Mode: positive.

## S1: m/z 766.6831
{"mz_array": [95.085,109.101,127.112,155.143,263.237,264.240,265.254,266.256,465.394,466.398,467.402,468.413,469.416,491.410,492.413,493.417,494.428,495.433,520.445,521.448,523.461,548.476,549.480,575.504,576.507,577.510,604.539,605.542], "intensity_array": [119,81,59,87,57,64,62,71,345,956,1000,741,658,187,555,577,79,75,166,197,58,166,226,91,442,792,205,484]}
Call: Ion formula probably C47H90NO6+. What was isolated is the M+2 isotope of that ion. Retention 1566 s.

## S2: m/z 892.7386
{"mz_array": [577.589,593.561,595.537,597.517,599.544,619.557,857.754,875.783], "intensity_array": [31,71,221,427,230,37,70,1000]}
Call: Ion formula probably C57H98NO6+. Some main peaks are unassigned, so the spectrum may be mixed. Retention 1570 s.

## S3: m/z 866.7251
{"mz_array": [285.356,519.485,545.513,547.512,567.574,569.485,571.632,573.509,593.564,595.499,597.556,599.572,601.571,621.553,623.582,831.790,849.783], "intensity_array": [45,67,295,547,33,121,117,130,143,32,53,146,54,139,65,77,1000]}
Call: Ion formula probably C55H96NO6+. A better scan would help confirm this. Retention 1574 s.

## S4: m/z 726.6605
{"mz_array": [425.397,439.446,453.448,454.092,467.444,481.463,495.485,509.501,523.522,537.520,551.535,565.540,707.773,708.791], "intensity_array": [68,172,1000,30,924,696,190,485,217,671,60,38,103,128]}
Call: Ion formula C44H88NO6+; adduct and structure open. A better scan would help confirm this. Retention 1579 s.

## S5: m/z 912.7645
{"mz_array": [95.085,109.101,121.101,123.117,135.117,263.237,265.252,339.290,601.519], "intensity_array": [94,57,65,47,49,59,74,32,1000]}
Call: Ion formula probably C57H102NO7+. Retention 1584 s.
Peak assignments: 95.085 = C7H11+; 109.101 = C8H13+; 121.101 = C9H13+; 123.117 = C9H15+; 135.117 = C10H15+; 263.237 = C18H31O+; 265.252 = C18H33O+; 601.519 = C39H69O4+

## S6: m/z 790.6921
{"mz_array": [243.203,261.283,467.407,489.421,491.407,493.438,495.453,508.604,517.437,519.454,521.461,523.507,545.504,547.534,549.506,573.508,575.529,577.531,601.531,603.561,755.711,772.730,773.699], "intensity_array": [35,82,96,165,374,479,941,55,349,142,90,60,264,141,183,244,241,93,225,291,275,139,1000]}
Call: Ion formula probably C49H92NO6+. Retention 1585 s.

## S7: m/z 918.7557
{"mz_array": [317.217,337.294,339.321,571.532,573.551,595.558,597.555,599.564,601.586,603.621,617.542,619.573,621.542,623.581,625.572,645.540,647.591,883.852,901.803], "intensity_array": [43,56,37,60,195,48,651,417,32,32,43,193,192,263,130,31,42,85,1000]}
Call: Ion formula probably C59H100NO6+. Retention 1587 s.

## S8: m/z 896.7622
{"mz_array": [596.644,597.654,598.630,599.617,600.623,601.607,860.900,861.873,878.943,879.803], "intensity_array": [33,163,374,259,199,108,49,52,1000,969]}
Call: Ion formula probably C57H100NO6+. What was isolated is the M+2 isotope of that ion. Retention 1587 s.

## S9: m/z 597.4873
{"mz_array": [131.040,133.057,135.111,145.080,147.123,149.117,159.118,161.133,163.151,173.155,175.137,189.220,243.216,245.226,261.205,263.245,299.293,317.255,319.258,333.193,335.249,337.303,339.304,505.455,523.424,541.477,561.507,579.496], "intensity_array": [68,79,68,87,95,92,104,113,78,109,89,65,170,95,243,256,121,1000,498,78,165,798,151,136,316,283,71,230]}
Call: Ion formula probably C39H65O4+. Retention 1590 s.

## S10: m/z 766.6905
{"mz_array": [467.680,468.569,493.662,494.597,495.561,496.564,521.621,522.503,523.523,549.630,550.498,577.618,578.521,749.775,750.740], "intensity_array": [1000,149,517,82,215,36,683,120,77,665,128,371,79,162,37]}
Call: Ion formula probably C47H92NO6+. A better scan would help confirm this. Retention 1595 s.

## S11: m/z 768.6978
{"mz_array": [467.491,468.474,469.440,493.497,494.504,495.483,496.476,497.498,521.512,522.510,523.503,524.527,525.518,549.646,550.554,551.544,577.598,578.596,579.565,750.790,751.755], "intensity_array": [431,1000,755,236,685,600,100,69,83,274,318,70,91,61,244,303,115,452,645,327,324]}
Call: Ion formula probably C47H92NO6+. What was isolated is the M+2 isotope of that ion. Retention 1598 s.

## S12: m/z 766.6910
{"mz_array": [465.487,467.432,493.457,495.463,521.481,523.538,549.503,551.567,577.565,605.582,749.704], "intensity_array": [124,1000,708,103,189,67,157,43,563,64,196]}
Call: Ion formula probably C47H92NO6+. A better scan would help confirm this. Retention 1604 s.

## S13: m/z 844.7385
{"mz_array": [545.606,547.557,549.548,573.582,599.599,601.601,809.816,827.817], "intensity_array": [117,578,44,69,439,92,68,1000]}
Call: Ion formula probably C53H98NO6+. Retention 1606 s.

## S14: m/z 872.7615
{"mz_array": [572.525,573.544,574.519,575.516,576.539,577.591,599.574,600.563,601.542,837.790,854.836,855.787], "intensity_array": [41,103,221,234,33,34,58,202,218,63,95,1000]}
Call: Ion formula C55H100NO6+; adduct and structure open. What was isolated is the M+2 isotope of that ion. Retention 1610 s.

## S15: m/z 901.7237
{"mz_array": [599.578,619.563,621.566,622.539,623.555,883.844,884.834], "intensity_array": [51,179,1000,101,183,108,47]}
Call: Ion formula C57H98NaO6+; adduct and structure open. A better scan would help confirm this. Retention 1614 s.

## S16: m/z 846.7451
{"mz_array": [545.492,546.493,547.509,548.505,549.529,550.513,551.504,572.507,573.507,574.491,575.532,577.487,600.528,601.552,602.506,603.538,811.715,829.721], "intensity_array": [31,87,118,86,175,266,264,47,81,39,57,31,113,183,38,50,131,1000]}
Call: Ion formula C53H98NO6+; adduct and structure open. What was isolated is the M+2 isotope of that ion. Retention 1617 s.

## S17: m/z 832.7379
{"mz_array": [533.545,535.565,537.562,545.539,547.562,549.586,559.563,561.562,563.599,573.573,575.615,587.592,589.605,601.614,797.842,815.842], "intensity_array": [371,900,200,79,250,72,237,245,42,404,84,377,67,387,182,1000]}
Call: Ion formula probably C52H98NO6+. Retention 1621 s.

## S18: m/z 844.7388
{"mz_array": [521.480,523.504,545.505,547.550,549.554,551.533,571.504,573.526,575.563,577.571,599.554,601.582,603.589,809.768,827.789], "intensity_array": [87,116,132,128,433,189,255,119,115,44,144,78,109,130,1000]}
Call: Ion formula probably C53H98NO6+. Some main peaks are unassigned, so the spectrum may be mixed. Retention 1623 s.

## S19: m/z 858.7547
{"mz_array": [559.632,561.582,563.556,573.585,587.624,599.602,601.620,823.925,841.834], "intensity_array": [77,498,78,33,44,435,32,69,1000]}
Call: Ion formula probably C54H100NO6+. Some main peaks are unassigned, so the spectrum may be mixed. Retention 1624 s.

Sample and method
Species: Homo sapiens
Mass spectrometer: LTQ Velos ETD
Method: LC-MS/MS lipidomics positive mode
Material: blood plasma
Clinical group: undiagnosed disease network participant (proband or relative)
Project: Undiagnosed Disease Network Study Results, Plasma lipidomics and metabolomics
